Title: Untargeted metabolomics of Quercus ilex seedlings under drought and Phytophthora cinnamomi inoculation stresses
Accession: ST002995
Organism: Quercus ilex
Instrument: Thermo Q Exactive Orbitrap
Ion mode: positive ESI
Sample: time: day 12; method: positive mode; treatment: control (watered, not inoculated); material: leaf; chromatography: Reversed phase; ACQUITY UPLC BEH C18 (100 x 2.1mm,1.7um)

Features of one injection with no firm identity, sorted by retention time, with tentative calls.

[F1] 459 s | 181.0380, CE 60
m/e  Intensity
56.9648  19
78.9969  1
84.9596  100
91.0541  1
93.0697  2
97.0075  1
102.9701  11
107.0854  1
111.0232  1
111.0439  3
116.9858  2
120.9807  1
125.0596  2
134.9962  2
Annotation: Likely inorganic or metal-containing ion. (p = 0.80) The spectrum may be mixed.

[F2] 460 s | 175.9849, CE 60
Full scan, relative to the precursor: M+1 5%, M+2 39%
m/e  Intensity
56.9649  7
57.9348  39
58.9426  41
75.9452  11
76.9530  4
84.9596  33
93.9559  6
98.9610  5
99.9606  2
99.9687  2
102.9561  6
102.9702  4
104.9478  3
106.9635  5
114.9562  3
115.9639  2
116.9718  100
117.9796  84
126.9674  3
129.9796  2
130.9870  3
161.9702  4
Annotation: Likely inorganic or metal-containing ion. (p = 0.80)

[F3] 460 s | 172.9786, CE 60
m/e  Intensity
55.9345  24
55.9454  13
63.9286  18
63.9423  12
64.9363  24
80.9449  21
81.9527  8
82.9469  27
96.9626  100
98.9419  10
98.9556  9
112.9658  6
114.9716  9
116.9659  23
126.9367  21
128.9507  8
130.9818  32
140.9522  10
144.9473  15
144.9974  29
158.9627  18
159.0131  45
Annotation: Likely inorganic or metal-containing ion. (p = 0.80) The spectrum may be mixed.

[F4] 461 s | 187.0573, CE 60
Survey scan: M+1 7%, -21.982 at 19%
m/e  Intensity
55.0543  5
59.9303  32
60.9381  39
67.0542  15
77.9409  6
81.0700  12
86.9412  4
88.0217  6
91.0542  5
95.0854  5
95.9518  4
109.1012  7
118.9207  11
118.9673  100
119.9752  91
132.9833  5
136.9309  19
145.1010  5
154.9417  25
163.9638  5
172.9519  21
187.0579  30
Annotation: Likely inorganic or metal-containing ion. (p = 0.80)

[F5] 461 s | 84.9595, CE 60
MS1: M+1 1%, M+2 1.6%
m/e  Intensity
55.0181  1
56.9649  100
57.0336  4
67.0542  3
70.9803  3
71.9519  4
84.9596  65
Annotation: Likely inorganic or metal-containing ion. (p = 0.80)

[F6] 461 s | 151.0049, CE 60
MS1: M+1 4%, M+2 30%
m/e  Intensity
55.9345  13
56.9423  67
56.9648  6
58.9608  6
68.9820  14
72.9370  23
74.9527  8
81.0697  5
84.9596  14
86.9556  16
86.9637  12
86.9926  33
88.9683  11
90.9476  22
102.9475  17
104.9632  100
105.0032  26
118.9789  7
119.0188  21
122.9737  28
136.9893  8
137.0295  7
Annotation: Likely inorganic or metal-containing ion. (p = 0.80)

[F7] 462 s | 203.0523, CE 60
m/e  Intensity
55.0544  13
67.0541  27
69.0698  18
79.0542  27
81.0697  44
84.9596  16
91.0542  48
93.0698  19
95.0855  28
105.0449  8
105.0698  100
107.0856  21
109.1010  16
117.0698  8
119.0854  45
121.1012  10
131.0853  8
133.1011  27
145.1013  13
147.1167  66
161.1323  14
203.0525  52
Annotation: Tentative composition C6H12NaO6+. May be an in-source fragment. Some main peaks are unassigned, so the spectrum may be mixed. The spectrum may be mixed.

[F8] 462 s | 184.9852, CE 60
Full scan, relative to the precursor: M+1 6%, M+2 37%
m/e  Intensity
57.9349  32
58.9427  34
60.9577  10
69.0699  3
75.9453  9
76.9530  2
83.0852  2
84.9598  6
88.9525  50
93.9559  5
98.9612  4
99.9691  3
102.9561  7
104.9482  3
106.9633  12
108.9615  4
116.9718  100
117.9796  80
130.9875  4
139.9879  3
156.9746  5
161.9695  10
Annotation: Likely inorganic or metal-containing ion. (p = 0.65)

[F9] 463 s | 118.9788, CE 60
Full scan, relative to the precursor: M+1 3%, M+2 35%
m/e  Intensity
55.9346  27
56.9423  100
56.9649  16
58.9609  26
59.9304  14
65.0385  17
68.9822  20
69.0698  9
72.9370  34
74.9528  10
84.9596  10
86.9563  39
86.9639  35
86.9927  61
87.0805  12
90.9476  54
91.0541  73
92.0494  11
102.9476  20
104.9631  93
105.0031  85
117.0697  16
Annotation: Likely inorganic or metal-containing ion. (p = 0.80)

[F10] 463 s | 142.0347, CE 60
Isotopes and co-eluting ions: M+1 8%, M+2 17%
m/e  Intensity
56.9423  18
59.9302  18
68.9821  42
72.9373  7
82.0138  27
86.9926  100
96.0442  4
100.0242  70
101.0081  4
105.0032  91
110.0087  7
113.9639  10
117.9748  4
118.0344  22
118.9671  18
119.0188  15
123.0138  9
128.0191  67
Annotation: Precursor loses C2H2O to 100.0242, C2H4O2 to 82.0138. Formula: undetermined. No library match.

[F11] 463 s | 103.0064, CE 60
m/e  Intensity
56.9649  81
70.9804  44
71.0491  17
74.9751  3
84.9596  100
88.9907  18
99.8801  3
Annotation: Likely inorganic or metal-containing ion. (p = 0.80) The spectrum may be mixed.

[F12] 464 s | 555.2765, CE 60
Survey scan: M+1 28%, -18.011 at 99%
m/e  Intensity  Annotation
67.0543  1  C5H7+
79.0543  1  C6H7+
81.0696  1  C6H9+
91.0542  2  C7H7+
93.0697  2  C7H9+
105.0699  1  C8H9+
121.1006  1  C9H13+
138.8176  1
141.9338  1
200.0412  1
237.9892  1
281.7790  1
289.1859  1
333.0778  1
335.0946  8  C11H20NaO10+
423.2313  1
511.0146  1
555.2766  100  C26H44NaO11+ (precursor)
Annotation: Tentative composition C26H44NaO11+. Another ion of the same compound would help confirm this. (p = 0.64)

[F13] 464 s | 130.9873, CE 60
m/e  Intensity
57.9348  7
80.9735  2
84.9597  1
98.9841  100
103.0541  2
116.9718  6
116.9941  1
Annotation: Likely inorganic or metal-containing ion. (p = 0.80) The spectrum may be mixed.

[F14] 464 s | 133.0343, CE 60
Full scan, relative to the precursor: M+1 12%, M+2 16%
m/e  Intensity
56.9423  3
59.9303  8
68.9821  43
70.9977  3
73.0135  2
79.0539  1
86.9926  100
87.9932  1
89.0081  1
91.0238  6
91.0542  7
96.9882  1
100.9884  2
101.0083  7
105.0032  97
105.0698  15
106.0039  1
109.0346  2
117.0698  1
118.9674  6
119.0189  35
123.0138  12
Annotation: Likely magnesium adduct ion: MgC3H9O4+. (p = 0.97)

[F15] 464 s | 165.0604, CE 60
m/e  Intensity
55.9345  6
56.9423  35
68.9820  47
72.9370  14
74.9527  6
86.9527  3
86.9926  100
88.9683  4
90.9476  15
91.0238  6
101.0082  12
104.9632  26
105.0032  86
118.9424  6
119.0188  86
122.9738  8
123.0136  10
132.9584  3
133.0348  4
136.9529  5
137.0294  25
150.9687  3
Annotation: Likely magnesium adduct ion: MgC4H13O5+. (p = 0.82) The spectrum may be mixed.

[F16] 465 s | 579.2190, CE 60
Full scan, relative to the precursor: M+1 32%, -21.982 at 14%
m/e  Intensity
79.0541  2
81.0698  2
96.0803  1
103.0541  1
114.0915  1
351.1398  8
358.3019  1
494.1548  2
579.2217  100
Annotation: Small ions: 114.0915 C6H12NO+, 103.0541 C8H7+, 96.0803 C6H10N+, 81.0698 C6H9+, 79.0541 C6H7+. Formula: undetermined. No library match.

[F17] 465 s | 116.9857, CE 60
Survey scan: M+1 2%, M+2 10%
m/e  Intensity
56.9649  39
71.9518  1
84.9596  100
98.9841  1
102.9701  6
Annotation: Likely inorganic or metal-containing ion. (p = 0.80)

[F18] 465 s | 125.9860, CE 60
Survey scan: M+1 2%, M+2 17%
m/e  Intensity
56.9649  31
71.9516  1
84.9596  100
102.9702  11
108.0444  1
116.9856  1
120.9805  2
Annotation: Likely calcium adduct ion: CaC3H4NO2+. (p = 0.65)

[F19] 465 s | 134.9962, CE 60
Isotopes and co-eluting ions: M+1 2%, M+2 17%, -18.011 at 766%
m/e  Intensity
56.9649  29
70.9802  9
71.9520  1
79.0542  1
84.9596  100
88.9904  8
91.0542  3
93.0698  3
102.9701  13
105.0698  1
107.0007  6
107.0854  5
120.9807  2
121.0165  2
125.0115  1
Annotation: Likely calcium adduct ion: CaC2H7O4+. (p = 0.78)

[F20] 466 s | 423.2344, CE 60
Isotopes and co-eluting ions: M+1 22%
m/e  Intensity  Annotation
91.0542  1  C7H7+
105.0698  1  C8H9+
148.9184  1
166.9869  1
203.0523  17  C6H12NaO6+
243.1722  1  C15H24NaO+
301.6893  1
330.1424  1
401.8561  1
423.2350  100  C21H36NaO7+ (precursor)
Annotation: Likely formula C21H36O7 ([M+Na]+, ion C21H36NaO7+). (p = 0.87)

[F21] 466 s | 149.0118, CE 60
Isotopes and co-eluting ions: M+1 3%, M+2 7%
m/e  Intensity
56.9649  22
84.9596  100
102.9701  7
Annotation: Likely calcium adduct ion: CaC3H9O4+. (p = 0.96)

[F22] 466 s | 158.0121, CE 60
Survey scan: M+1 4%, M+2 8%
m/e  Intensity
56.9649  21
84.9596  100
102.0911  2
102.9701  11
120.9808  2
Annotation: Likely inorganic or metal-containing ion. (p = 0.80)
